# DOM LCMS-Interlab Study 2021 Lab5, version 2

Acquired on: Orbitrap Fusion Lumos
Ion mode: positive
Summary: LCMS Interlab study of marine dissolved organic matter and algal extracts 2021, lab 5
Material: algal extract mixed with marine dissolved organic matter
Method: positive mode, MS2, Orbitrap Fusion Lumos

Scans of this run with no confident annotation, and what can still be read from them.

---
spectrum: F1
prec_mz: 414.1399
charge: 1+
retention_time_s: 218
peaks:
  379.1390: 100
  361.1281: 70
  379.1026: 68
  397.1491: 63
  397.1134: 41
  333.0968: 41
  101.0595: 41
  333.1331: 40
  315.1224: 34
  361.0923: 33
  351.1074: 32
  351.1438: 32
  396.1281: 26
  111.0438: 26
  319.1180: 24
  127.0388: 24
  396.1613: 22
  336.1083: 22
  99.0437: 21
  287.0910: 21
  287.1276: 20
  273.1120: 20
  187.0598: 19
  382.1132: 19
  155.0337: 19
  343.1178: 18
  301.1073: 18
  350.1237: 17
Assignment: Peaks explained: 397.1134 C18H21O10+, 379.1026 C18H19O9+, 361.0923 C18H17O8+, 351.1074 C17H19O8+, 333.0968 C17H17O7+, 101.0595 C5H9O2+. Tentative composition C18H24NO10+. Confidence 0.67.

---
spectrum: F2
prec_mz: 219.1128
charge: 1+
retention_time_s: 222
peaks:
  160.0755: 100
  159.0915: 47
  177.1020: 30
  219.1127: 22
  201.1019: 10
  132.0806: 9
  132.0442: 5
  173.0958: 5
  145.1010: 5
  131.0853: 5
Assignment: Fragment formulas: 177.1020 C10H13N2O+, 160.0755 C10H10NO+, 159.0915 C10H11N2+. [M+H]+ of C12H14N2O2; a weak lead is N-Acetylserotonin, CC(=O)NCCc1c[nH]c2ccc(O)cc12 or something close to it. Likely class: Indoles and derivatives. Confidence 0.53.
Possible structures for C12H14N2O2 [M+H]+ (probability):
0.05 N-Acetylserotonin, CC(=O)NCCc1c[nH]c2ccc(O)cc12
0.05 N-[2-(2-oxo-1,3-dihydroindol-3-yl)ethyl]acetamide, CC(=O)NCCC1C(=O)Nc2ccccc21
0.04 1-acetyl-1,2,3,3a,8,8ahexahydropyrrolo[2,3-b]indol-3a-ol, CC(=O)N1CCC2(O)c3ccccc3NC12
0.86 other

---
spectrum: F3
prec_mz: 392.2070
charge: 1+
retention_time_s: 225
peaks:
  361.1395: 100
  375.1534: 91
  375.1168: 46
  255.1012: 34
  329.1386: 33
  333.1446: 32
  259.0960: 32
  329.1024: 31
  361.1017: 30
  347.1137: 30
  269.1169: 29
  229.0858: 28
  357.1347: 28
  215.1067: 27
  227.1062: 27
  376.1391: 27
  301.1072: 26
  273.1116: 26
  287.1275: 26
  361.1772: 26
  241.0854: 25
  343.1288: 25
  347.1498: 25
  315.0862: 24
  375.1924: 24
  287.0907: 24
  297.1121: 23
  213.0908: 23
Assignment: Ion C21H30NO6+, likely [M+NH4]+ of C21H26O6; structure open. Much of the strong signal is not assigned to this ion.

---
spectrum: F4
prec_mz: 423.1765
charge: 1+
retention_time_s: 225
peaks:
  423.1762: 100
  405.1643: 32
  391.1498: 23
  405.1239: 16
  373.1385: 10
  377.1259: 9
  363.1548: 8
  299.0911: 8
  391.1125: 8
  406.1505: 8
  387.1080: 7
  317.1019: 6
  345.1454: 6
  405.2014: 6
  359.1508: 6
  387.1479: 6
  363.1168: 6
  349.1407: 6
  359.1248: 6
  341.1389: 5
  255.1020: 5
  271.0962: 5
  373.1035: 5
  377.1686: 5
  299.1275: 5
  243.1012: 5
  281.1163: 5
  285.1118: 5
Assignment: Main product ions: 405.1643 C20H25N2O7+, 391.1498 C19H23N2O7+. Tentative composition C20H27N2O8+. Confidence 0.82.

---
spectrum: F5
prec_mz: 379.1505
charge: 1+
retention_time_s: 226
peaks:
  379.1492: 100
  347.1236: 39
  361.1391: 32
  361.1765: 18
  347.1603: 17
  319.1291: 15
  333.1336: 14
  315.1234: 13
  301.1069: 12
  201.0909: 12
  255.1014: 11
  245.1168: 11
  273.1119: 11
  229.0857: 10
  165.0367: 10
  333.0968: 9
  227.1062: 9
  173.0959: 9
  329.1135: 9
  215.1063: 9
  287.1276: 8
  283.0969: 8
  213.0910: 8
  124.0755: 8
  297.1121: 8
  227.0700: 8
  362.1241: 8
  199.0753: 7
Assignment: Tentative composition C18H23N2O7+. This scan alone may not settle the call. Confidence 0.70.

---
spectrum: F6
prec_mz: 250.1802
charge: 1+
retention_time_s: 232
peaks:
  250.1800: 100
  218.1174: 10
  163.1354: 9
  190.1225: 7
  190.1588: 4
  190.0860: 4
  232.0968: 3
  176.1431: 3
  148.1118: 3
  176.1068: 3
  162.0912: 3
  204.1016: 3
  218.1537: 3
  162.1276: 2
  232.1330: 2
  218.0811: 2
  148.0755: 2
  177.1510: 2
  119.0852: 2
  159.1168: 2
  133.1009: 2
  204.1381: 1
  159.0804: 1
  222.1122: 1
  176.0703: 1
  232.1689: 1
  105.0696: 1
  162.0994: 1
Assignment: Tentative composition C15H24NO2+. Confidence 0.84.

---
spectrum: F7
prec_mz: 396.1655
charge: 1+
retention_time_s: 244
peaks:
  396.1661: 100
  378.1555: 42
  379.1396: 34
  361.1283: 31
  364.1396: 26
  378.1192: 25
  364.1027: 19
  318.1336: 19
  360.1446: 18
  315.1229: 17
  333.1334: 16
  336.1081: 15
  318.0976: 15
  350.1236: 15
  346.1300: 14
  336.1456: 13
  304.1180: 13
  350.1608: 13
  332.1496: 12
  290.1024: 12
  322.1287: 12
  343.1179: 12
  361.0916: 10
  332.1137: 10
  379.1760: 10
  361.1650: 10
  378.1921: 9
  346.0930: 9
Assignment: Fragments: 364.1396 C18H22NO7+, 361.1283 C19H21O7+, 318.1336 C17H20NO5+. The ion is C19H26NO8+. Confidence 0.97.

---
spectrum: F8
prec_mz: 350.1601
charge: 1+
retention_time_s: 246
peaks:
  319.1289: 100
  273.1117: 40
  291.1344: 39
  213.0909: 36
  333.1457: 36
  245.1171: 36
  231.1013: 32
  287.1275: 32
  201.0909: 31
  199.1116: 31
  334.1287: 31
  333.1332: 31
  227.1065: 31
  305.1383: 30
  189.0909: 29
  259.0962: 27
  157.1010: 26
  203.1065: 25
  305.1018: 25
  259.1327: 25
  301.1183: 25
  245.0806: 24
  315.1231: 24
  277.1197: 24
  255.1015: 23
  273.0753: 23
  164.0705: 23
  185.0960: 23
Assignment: The ion is C18H24NO6+. Confidence 0.99.

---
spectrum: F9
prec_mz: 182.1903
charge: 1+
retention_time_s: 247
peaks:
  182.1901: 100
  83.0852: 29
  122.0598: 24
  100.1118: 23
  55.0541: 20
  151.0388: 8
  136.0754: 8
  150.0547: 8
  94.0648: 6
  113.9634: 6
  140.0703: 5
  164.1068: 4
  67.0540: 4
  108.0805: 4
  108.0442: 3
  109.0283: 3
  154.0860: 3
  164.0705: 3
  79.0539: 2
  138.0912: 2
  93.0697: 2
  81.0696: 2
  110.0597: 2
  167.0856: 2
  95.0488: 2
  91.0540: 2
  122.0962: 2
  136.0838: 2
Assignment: The ion is C12H24N+.

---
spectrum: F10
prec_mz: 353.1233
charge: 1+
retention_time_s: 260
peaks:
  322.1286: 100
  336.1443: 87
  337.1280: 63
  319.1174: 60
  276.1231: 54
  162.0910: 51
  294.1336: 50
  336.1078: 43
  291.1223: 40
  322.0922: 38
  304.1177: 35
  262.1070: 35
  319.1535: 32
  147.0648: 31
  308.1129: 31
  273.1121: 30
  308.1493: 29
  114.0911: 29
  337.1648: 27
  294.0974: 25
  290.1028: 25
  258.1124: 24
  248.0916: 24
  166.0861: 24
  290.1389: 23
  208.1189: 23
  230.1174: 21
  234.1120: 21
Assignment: The ion is C17H21O8+. This scan alone may not settle the call. Much of the strong signal is not assigned to this ion.

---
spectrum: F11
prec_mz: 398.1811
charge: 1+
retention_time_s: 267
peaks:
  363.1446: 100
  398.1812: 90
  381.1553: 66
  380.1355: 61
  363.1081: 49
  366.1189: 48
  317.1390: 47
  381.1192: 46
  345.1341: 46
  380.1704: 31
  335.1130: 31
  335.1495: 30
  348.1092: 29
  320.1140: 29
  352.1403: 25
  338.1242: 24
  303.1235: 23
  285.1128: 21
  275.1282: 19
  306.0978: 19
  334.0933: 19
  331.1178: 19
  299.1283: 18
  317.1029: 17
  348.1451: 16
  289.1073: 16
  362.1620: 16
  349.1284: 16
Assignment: Fragment formulas: 380.1704 C19H26NO7+, 335.1495 C18H23O6+, 335.1130 C17H19O7+, 331.1178 C18H19O6+, 285.1128 C17H17O4+, 275.1282 C16H19O4+. The ion is C19H28NO8+.

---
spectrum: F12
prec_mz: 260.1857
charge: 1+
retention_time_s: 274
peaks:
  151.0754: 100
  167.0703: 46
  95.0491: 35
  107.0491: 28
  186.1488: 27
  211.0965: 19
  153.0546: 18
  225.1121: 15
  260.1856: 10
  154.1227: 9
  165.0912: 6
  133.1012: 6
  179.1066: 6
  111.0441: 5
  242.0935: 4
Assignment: Tentative composition C13H26NO4+. Much of the strong signal is not assigned to this ion.

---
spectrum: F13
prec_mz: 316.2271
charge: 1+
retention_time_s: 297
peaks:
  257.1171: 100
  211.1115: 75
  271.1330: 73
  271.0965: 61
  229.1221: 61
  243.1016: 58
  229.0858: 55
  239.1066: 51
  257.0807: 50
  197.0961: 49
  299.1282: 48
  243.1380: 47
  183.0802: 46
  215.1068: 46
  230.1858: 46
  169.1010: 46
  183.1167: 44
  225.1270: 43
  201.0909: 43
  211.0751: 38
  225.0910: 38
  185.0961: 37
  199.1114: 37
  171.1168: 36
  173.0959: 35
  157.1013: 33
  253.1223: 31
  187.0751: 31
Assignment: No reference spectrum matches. No confident formula. Small ions: 171.1168 C13H15+, 169.1010 C13H13+, 157.1013 C12H13+.

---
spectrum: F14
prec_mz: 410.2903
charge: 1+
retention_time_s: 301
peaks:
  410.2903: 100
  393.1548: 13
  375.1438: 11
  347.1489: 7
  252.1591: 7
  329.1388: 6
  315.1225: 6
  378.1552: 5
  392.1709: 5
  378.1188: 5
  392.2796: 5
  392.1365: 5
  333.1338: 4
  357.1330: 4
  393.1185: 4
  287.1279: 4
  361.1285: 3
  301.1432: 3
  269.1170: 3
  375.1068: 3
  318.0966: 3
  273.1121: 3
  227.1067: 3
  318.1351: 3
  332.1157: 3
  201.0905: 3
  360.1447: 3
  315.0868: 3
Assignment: Tentative composition C23H40NO5+.

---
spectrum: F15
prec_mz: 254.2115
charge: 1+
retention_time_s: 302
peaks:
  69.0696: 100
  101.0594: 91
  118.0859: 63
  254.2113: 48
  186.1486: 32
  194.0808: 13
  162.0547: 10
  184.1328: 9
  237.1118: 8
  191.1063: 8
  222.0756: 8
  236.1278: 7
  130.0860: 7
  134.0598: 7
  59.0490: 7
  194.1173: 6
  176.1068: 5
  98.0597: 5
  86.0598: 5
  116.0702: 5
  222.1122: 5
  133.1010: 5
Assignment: The ion is C15H28NO2+. This scan alone may not settle the call. Confidence 0.95.

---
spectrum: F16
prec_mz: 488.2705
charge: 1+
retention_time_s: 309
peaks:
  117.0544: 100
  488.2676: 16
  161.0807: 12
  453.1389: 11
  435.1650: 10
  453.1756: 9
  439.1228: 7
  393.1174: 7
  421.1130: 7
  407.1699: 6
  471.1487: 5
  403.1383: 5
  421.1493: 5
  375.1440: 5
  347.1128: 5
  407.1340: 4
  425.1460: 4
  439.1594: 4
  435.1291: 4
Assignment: [M+NH4]+ of C20H38O12; a weak lead is COC(=O)COCCOCCOCCOCCOCCOCCOCCOCC(=O)OC or something close to it. Confidence 0.50.
Possible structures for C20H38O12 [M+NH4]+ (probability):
0.10 COC(=O)COCCOCCOCCOCCOCCOCCOCCOCC(=O)OC
0.06 O=C(O)CCOCCOCCOCCOCCOCCOCCOCCOCCC(=O)O
0.84 other

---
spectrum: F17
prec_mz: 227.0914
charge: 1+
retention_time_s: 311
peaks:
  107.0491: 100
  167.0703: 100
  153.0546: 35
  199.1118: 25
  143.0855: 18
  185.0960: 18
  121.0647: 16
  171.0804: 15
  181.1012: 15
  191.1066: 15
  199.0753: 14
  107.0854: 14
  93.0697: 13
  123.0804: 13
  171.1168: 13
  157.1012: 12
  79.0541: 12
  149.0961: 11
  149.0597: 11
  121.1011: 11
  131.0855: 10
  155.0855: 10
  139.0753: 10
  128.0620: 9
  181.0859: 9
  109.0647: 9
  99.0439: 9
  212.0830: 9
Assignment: Fragments: 167.0703 C9H11O3+, 107.0491 C7H7O+. Ion C11H15O5+, likely [M+H]+ of C11H14O5; structure open. Confidence 0.83.

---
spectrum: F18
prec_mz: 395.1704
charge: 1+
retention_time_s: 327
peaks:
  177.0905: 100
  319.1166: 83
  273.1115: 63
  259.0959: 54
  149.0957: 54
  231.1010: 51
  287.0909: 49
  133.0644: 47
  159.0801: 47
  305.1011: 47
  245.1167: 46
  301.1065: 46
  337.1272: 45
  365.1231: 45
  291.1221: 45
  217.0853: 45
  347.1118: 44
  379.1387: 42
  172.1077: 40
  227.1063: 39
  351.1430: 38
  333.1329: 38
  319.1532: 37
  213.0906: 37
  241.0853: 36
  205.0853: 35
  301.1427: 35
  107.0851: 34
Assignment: Ion C20H27O8+, likely [M+H]+ of C20H26O8; structure open. Confidence 0.86.

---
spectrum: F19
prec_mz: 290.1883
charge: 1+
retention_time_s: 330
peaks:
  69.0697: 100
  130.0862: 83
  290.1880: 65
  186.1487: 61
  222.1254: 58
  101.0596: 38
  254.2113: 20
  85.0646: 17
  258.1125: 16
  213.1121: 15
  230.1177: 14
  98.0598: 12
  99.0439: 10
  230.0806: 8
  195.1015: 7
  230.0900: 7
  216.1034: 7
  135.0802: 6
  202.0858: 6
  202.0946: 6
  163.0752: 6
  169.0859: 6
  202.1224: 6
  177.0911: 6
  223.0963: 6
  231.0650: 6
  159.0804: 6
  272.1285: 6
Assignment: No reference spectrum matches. Candidate ion formulas, none certain: C14H29NO3P+ (score 0.13, explains 67%). Mass differences fit HCl to 254.2113, C5H8 to 222.1254. Small ions: 130.0862 C6H12NO2+, 101.0596 C5H9O2+, 98.0598 C5H8NO+, 85.0646 C5H9O+, 69.0697 C5H9+.
